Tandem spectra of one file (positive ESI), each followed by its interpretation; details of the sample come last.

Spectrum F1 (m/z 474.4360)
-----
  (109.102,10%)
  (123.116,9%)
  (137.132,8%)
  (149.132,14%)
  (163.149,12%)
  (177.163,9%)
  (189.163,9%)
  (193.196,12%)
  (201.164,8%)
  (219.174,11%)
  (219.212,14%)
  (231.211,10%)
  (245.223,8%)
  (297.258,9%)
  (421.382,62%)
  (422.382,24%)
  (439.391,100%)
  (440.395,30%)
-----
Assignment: Tentative composition C31H56NO2+. A better scan would help confirm this. Confidence 0.68. tR 848 s.
Fragment ions: 439.391 C31H51O+ | 422.382 C30H48N+ | 421.382 C31H49+ | 245.223 C18H29+ | 231.211 C17H27+ | 219.212 C16H27+ | 219.174 C15H23O+ | 201.164 C15H21+ | 193.196 C14H25+ | 189.163 C14H21+ | 177.163 C13H21+ | 163.149 C12H19+ | 149.132 C11H17+ | 137.132 C10H17+ | 123.116 C9H15+ | 109.102 C8H13+

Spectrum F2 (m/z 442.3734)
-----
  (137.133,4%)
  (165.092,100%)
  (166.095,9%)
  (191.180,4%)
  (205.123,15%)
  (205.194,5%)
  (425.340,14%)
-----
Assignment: Tentatively alpha-Tocotrienol, CC(C)=CCCC(C)=CCCC(C)=CCCC1(C)CCc2c(C)c(O)c(C)c(C)c2O1 or a related isomer (C29H44O2, [M+NH4]+). Class: Prenol lipids. Confidence 0.52. tR 864 s.
Fragment ions: 425.340 C29H45O2+ | 205.194 C15H25+ | 205.123 C13H17O2+ | 191.180 C14H23+ | 165.092 C10H13O2+ | 137.133 C10H17+
Ranked candidates for C29H44O2 [M+NH4]+: alpha-Tocotrienol, CC(C)=CCCC(C)=CCCC(C)=CCCC1(C)CCc2c(C)c(O)c(C)c(C)c2O1 0.48 | COc1cc2c(c(C)c1C)OC(C)(CCC=C(C)CCC=C(C)CCC=C(C)C)CC2 0.03 | none of these 0.49

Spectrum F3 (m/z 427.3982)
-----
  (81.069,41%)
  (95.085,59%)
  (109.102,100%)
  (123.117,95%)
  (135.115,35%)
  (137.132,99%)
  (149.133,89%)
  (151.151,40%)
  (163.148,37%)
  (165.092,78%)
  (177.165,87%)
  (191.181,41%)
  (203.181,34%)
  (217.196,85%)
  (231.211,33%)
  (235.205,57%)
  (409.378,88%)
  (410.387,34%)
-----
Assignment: C30H51O+; most likely C30H50O as [M+H]+. No structure assigned. Confidence 0.72. tR 868 s.
Fragment ions: 409.378 C30H49+ | 235.205 C16H27O+ | 231.211 C17H27+ | 217.196 C16H25+ | 203.181 C15H23+ | 191.181 C14H23+ | 177.165 C13H21+ | 163.148 C12H19+ | 149.133 C11H17+ | 137.132 C10H17+ | 135.115 C10H15+ | 123.117 C9H15+ | 109.102 C8H13+ | 95.085 C7H11+ | 81.069 C6H9+

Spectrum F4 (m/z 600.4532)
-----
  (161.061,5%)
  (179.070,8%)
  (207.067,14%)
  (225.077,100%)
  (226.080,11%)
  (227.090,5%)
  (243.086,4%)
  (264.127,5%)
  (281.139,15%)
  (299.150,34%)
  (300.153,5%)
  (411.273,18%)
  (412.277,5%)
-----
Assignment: Tentative composition C33H62NO8+. Confidence 0.66. tR 896 s.
Fragment ions: 411.273 C23H39O6+ | 299.150 C15H23O6+ | 281.139 C15H21O5+ | 243.086 C11H15O6+ | 227.090 C11H15O5+ | 225.077 C11H13O5+ | 207.067 C11H11O4+ | 179.070 C10H11O3+ | 161.061 C10H9O2+

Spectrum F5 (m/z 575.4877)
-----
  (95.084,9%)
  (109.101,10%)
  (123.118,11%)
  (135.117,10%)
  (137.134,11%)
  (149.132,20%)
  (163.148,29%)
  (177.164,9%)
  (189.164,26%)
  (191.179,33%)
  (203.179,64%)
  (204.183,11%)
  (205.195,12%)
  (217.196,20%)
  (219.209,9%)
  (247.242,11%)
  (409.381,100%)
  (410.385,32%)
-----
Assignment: C40H63O2+; most likely C40H62O2 as [M+H]+. No structure assigned. Confidence 0.82. tR 940 s.
Fragment ions: 409.381 C30H49+ | 247.242 C18H31+ | 219.209 C16H27+ | 217.196 C16H25+ | 205.195 C15H25+ | 203.179 C15H23+ | 191.179 C14H23+ | 189.164 C14H21+ | 177.164 C13H21+ | 163.148 C12H19+ | 149.132 C11H17+ | 137.134 C10H17+ | 135.117 C10H15+ | 123.118 C9H15+ | 109.101 C8H13+ | 95.084 C7H11+

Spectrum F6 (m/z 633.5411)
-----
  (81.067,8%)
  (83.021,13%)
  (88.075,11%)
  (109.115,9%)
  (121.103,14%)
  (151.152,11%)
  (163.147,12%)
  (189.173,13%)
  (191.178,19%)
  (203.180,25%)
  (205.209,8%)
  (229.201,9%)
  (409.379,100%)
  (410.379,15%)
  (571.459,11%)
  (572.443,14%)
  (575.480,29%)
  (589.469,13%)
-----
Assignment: By mass alone: 121.103 C9H13+, 88.075 C4H10NO+. tR 942 s.

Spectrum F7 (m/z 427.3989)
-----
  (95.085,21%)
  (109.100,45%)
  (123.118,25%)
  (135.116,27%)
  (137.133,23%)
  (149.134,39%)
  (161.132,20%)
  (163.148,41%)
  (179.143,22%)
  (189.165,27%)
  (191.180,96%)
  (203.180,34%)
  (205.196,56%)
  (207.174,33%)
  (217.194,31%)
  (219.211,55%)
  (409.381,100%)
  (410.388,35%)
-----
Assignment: By mass alone: 163.148 C12H19+, 149.134 C11H17+, 137.133 C10H17+. tR 948 s.

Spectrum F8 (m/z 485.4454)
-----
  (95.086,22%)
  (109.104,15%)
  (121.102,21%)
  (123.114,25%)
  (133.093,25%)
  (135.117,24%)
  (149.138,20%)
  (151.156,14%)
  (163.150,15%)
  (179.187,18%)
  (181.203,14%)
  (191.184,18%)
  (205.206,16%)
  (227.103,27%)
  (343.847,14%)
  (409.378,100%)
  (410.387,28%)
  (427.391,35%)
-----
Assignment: Tentative composition C32H57N2O+. This ion alone may not settle the call. Much of the strong signal is not assigned to this ion. tR 958 s.

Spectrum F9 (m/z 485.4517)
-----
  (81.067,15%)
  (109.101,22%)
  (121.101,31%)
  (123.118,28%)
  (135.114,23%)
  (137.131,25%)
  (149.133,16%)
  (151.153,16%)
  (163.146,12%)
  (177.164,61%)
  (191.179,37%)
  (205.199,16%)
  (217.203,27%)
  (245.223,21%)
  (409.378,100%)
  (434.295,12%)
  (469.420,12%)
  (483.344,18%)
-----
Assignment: Tentative composition C32H57N2O+. This ion alone may not settle the call. Confidence 0.83. tR 979 s.
Fragment ions: 409.378 C30H49+ | 245.223 C18H29+ | 191.179 C14H23+ | 177.164 C13H21+ | 149.133 C11H17+ | 137.131 C10H17+ | 123.118 C9H15+ | 121.101 C9H13+ | 109.101 C8H13+

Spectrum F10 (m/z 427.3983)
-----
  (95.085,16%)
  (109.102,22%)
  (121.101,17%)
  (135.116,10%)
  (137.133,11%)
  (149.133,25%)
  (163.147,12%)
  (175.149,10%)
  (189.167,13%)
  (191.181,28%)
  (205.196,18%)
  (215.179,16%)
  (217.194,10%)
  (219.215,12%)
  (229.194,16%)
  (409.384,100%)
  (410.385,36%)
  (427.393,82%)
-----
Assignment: C30H51O+; most likely C30H50O as [M+H]+. No structure assigned. A better scan would help confirm this. Confidence 0.78. tR 988 s.
Fragment ions: 427.393 C30H51O+ precursor | 409.384 C30H49+ | 229.194 C17H25+ | 217.194 C16H25+ | 215.179 C16H23+ | 205.196 C15H25+ | 191.181 C14H23+ | 175.149 C13H19+ | 163.147 C12H19+ | 149.133 C11H17+ | 137.133 C10H17+ | 135.116 C10H15+ | 121.101 C9H13+ | 109.102 C8H13+ | 95.085 C7H11+
Ranked candidates for C30H50O [M+H]+: beta-amyrin, CC1(C)CCC2(C)CCC3(C)C(=CCC4C5(C)CCC(O)C(C)(C)C5CCC43C)C2C1 0.19 | hopenol B, C=C(C)C1CCC2(C)C1CCC1(C)C2CCC2C3(C)CCC(O)C(C)(C)C3CCC21C 0.09 | 3-Epilupeol, C=C(C)C1CCC2(C)CCC3(C)C(CCC4C5(C)CCC(O)C(C)(C)C5CCC43C)C12 0.09 | lanosterol, CC(C)=CCCC(C)C1CCC2(C)C3=C(CCC12C)C1(C)CCC(O)C(C)(C)C1CC3 0.09 | none of these 0.54

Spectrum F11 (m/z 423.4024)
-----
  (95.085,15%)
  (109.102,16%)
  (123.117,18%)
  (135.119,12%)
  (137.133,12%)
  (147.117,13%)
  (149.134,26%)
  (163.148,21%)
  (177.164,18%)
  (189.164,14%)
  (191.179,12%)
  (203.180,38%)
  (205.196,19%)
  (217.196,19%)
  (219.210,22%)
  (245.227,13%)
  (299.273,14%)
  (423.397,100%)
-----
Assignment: Tentative composition C31H51+. Confidence 0.81. tR 993 s.
Fragment ions: 423.397 C31H51+ precursor | 299.273 C22H35+ | 245.227 C18H29+ | 219.210 C16H27+ | 217.196 C16H25+ | 205.196 C15H25+ | 203.180 C15H23+ | 191.179 C14H23+ | 189.164 C14H21+ | 177.164 C13H21+ | 163.148 C12H19+ | 147.117 C11H15+ | 137.133 C10H17+ | 123.117 C9H15+ | 109.102 C8H13+ | 95.085 C7H11+

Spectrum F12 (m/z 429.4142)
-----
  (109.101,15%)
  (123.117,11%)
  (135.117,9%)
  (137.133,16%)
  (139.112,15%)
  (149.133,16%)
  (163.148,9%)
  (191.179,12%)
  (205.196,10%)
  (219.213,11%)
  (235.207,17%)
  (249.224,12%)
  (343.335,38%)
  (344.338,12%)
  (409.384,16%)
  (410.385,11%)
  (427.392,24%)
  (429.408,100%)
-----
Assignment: Tentative composition C30H53O+. This ion alone may not settle the call. Confidence 0.65. tR 998 s.
Fragment ions: 429.408 C30H53O+ precursor | 343.335 C25H43+ | 249.224 C17H29O+ | 235.207 C16H27O+ | 219.213 C16H27+ | 205.196 C15H25+ | 191.179 C14H23+ | 163.148 C12H19+ | 149.133 C11H17+ | 139.112 C9H15O+ | 137.133 C10H17+ | 135.117 C10H15+ | 123.117 C9H15+ | 109.101 C8H13+

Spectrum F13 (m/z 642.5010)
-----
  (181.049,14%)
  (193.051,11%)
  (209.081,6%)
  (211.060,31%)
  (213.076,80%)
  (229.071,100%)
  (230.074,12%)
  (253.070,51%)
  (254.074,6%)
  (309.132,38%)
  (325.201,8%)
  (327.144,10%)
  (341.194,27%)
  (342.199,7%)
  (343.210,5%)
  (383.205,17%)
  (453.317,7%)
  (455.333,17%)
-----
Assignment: Tentative composition C36H68NO8+. A better scan would help confirm this. Confidence 0.69. tR 1008 s.
Fragment ions: 455.333 C26H47O6+ | 453.317 C26H45O6+ | 343.210 C18H31O6+ | 341.194 C18H29O6+ | 327.144 C16H23O7+ | 325.201 C18H29O5+ | 309.132 C16H21O6+ | 253.070 C12H13O6+ | 229.071 C10H13O6+ | 213.076 C10H13O5+ | 211.060 C10H11O5+ | 209.081 C11H13O4+ | 193.051 C10H9O4+ | 181.049 C9H9O4+

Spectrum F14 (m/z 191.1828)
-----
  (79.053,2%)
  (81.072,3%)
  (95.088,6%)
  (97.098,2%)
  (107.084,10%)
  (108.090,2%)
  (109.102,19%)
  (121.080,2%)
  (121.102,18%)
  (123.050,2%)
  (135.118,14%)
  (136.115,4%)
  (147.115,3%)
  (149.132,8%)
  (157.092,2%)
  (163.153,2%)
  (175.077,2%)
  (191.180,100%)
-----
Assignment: By mass alone: 163.153 C6H19N4O+. tR 1011 s.

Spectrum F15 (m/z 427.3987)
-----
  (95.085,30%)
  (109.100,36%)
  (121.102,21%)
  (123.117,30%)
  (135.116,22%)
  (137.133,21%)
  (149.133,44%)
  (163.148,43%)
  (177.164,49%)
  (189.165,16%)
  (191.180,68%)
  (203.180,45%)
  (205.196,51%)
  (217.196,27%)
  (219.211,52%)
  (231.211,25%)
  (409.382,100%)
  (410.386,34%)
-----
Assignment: C30H51O+; most likely C30H50O as [M+H]+. No structure assigned. A better scan would help confirm this. Confidence 0.81. tR 1020 s.
Fragment ions: 409.382 C30H49+ | 231.211 C17H27+ | 219.211 C16H27+ | 217.196 C16H25+ | 205.196 C15H25+ | 203.180 C15H23+ | 191.180 C14H23+ | 189.165 C14H21+ | 177.164 C13H21+ | 163.148 C12H19+ | 149.133 C11H17+ | 137.133 C10H17+ | 135.116 C10H15+ | 123.117 C9H15+ | 121.102 C9H13+ | 109.100 C8H13+ | 95.085 C7H11+

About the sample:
Source given for the study: eudicotyledons
Instrument: Maxis II q-TOF
Preparation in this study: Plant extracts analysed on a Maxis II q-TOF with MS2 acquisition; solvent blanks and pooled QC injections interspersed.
Material: stem
Title: Various plant parts
MassIVE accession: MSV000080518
